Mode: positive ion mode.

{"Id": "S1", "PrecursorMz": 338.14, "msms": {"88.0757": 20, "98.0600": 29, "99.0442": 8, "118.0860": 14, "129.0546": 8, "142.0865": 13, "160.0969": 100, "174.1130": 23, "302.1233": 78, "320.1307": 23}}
Fragments with one fitting formula: 174.1130 C8H16NO3+, 160.0969 C7H14NO3+, 142.0865 C7H12NO2+, 129.0546 C6H9O3+, 118.0860 C5H12NO2+, 99.0442 C5H7O2+, 98.0600 C5H8NO+, 88.0757 C4H10NO+. No confident formula. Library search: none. Retention 0.9 min.

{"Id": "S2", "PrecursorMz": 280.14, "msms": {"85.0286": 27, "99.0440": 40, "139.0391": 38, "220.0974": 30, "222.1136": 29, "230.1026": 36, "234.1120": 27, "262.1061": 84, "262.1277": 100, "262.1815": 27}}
Fragments with one fitting formula: 99.0440 C5H7O2+, 85.0286 C4H5O2+. No confident formula. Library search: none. Retention 0.9 min.

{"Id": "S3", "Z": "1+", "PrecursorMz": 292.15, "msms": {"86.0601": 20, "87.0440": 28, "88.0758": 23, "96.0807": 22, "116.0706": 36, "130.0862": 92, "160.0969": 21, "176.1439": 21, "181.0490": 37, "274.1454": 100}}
Fragments with one fitting formula: 160.0969 C7H14NO3+, 130.0862 C6H12NO2+, 116.0706 C5H10NO2+, 96.0807 C6H10N+, 88.0758 C4H10NO+, 87.0440 C4H7O2+, 86.0601 C4H8NO+. No confident formula. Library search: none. Retention 1.0 min.

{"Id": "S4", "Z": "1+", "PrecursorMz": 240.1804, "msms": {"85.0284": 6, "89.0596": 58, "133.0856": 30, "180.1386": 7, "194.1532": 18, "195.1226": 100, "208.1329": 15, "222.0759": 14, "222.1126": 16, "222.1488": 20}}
No confident formula. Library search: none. Retention 1.0 min.

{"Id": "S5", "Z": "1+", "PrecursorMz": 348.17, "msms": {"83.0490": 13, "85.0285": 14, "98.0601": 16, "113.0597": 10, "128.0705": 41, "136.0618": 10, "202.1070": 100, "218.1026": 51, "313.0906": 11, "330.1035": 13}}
Fragments with one fitting formula: 136.0618 C5H6N5+, 128.0705 C6H10NO2+, 113.0597 C6H9O2+, 98.0601 C5H8NO+, 85.0285 C4H5O2+, 83.0490 C5H7O+. No confident formula. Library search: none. Retention 1.0 min.

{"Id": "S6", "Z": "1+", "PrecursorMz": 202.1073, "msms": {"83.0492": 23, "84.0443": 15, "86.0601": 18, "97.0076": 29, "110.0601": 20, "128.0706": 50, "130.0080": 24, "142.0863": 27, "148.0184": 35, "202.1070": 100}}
Fragments with one fitting formula: 142.0863 C7H12NO2+, 128.0706 C6H10NO2+, 110.0601 C6H8NO+, 86.0601 C4H8NO+, 84.0443 C4H6NO+, 83.0492 C5H7O+. Possible markers: 84.0443 (glutamate or glutamine fragment). No confident formula. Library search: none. Retention 1.0 min.

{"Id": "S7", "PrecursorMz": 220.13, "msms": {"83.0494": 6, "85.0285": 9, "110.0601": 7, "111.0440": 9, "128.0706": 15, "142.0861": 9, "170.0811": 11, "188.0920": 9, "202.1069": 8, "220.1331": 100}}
Fragments with one fitting formula: 142.0861 C7H12NO2+, 128.0706 C6H10NO2+, 111.0440 C6H7O2+, 110.0601 C6H8NO+, 85.0285 C4H5O2+, 83.0494 C5H7O+. No confident formula. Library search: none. Retention 1.0 min.

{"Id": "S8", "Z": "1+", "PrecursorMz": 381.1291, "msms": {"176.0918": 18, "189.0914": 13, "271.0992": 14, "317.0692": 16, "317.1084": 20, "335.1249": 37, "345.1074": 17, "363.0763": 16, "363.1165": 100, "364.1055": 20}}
No confident formula. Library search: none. Retention 1.0 min.

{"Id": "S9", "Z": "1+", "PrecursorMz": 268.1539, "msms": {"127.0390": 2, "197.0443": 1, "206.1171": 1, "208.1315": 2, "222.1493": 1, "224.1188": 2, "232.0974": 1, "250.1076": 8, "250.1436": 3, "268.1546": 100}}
Fragments with one fitting formula: 127.0390 C6H7O3+. No confident formula. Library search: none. Retention 1.0 min.

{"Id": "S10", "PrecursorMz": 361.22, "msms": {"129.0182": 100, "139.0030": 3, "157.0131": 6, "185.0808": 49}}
Fragments with one fitting formula: 157.0131 C6H5O5+, 129.0182 C5H5O4+. No confident formula. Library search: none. Retention 1.1 min.

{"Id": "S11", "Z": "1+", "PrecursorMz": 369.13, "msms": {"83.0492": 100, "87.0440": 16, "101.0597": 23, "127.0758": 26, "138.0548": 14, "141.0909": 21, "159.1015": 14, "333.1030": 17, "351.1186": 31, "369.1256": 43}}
Fragments with one fitting formula: 159.1015 C8H15O3+, 141.0909 C8H13O2+, 138.0548 C7H8NO2+, 127.0758 C7H11O2+, 101.0597 C5H9O2+, 87.0440 C4H7O2+, 83.0492 C5H7O+. No confident formula. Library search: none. Retention 1.1 min.

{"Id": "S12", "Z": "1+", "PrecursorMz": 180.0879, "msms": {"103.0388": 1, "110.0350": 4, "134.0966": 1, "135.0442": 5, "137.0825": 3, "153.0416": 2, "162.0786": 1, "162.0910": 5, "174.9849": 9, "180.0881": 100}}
Fragments with one fitting formula: 137.0825 C6H9N4+, 134.0966 C9H12N+, 110.0350 C4H4N3O+, 103.0388 C4H7O3+. No confident formula. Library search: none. Retention 1.1 min.

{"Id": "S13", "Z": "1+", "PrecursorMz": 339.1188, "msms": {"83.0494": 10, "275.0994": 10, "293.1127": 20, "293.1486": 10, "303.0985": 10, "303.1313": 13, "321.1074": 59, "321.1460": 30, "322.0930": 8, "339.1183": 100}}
Fragments with one fitting formula: 83.0494 C5H7O+. No confident formula. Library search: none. Retention 1.1 min.

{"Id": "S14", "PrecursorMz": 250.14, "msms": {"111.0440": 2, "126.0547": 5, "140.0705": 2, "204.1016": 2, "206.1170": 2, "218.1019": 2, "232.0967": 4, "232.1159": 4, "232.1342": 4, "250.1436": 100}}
Fragments with one fitting formula: 140.0705 C7H10NO2+, 126.0547 C6H8NO2+, 111.0440 C6H7O2+. No confident formula. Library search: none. Retention 1.2 min.

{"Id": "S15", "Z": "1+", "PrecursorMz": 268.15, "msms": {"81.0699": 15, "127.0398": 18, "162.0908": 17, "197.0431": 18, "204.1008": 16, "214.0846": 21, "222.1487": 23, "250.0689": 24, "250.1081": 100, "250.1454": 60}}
Fragments with one fitting formula: 81.0699 C6H9+. No confident formula. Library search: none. Retention 1.2 min.

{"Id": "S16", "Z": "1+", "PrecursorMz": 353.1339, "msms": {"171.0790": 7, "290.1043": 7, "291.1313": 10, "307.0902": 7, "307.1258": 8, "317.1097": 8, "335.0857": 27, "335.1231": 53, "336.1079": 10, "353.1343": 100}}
No confident formula. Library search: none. Retention 1.2 min.

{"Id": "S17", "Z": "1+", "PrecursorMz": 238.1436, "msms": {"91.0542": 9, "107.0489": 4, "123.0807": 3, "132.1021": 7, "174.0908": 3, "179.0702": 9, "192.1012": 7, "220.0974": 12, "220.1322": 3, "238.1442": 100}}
Fragments with one fitting formula: 132.1021 C6H14NO2+, 123.0807 C8H11O+, 107.0489 C7H7O+, 91.0542 C7H7+. Possible markers: 91.0542 (benzyl or tropylium). No confident formula. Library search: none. Retention 1.2 min.

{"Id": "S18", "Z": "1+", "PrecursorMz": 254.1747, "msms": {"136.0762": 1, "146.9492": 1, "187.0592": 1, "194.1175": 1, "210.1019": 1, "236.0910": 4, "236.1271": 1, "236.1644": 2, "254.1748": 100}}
Fragments with one fitting formula: 136.0762 C8H10NO+. Possible markers: 136.0762 (tyrosine immonium). No confident formula. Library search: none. Retention 1.5 min.

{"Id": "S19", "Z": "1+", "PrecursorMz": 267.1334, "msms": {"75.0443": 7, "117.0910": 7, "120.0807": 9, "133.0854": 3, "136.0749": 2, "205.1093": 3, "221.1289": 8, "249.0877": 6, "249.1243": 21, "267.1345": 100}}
Fragments with one fitting formula: 120.0807 C8H10N+, 117.0910 C6H13O2+, 75.0443 C3H7O2+. Possible markers: 120.0807 (phenylalanine immonium). No confident formula. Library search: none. Retention 1.5 min.

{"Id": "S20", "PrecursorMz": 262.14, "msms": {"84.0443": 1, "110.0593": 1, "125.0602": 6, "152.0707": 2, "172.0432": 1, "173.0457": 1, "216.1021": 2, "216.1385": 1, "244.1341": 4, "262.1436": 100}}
Fragments with one fitting formula: 152.0707 C8H10NO2+, 125.0602 C7H9O2+, 84.0443 C4H6NO+. Possible markers: 84.0443 (glutamate or glutamine fragment). No confident formula. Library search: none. Retention 1.5 min.

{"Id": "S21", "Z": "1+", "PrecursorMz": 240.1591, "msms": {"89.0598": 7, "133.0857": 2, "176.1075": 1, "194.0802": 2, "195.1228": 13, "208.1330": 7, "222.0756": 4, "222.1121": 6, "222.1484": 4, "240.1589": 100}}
Fragments with one fitting formula: 133.0857 C6H13O3+, 89.0598 C4H9O2+. Possible markers: 133.0857 (polyethylene glycol unit), 89.0598 (polyethylene glycol unit). No confident formula. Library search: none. Retention 1.5 min.

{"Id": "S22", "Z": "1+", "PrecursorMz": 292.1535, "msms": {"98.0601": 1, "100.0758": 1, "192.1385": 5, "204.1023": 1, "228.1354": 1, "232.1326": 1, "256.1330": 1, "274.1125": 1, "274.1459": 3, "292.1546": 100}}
Fragments with one fitting formula: 100.0758 C5H10NO+, 98.0601 C5H8NO+. No confident formula. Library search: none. Retention 1.6 min.

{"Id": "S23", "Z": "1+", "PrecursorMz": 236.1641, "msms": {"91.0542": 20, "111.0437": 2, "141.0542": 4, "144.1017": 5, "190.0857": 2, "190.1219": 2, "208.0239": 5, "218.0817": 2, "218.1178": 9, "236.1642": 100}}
Fragments with one fitting formula: 144.1017 C7H14NO2+, 111.0437 C6H7O2+, 91.0542 C7H7+. Possible markers: 91.0542 (benzyl or tropylium). No confident formula. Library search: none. Retention 1.6 min.

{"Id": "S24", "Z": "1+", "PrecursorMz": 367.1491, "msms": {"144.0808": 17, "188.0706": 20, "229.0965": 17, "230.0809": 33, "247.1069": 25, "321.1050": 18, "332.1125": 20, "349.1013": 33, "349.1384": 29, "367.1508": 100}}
Fragments with one fitting formula: 144.0808 C10H10N+. No confident formula. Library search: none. Retention 1.6 min.

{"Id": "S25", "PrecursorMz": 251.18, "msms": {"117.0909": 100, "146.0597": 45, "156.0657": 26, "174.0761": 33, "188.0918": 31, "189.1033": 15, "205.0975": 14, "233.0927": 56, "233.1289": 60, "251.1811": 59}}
Fragments with one fitting formula: 117.0909 C6H13O2+. No confident formula. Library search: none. Retention 1.7 min.

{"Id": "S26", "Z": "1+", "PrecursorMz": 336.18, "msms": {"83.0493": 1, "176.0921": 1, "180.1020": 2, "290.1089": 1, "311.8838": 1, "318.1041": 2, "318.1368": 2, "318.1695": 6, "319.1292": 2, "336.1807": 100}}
Fragments with one fitting formula: 83.0493 C5H7O+. No confident formula. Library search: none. Retention 1.7 min.

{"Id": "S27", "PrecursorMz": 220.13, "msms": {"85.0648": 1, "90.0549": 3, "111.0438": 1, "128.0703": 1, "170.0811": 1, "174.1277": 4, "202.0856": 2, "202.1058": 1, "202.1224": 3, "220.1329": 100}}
Fragments with one fitting formula: 128.0703 C6H10NO2+, 111.0438 C6H7O2+, 90.0549 C3H8NO2+, 85.0648 C5H9O+. No confident formula. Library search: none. Retention 1.9 min.

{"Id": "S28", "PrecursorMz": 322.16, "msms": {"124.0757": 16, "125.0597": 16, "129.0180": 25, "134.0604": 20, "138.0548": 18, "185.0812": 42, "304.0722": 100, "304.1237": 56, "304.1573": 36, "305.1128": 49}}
Fragments with one fitting formula: 138.0548 C7H8NO2+, 129.0180 C5H5O4+, 125.0597 C7H9O2+, 124.0757 C7H10NO+. No confident formula. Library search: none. Retention 2.0 min.

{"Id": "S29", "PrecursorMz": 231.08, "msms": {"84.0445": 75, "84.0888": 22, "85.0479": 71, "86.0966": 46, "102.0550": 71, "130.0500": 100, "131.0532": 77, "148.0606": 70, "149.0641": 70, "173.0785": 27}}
Fragments with one fitting formula: 130.0500 C5H8NO3+, 102.0550 C4H8NO2+, 86.0966 C5H12N+, 84.0445 C4H6NO+. Possible markers: 86.0966 (leucine or isoleucine immonium), 84.0445 (glutamate or glutamine fragment). No confident formula. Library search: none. Retention 2.0 min.

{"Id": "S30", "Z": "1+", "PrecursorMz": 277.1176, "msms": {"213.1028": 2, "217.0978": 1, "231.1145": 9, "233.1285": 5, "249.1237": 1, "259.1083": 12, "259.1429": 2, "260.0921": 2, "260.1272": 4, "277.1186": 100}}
No confident formula. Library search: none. Retention 2.0 min.

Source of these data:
Source given for the study: environmental samples
Instrument: Q Exactive
Preparation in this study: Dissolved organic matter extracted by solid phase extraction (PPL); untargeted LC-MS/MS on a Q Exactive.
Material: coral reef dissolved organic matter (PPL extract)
Setting: coral reef incubation experiment
Extract: solid phase extraction PPL
Project: Coral reef DOM - REACTOME Hawaii 2017
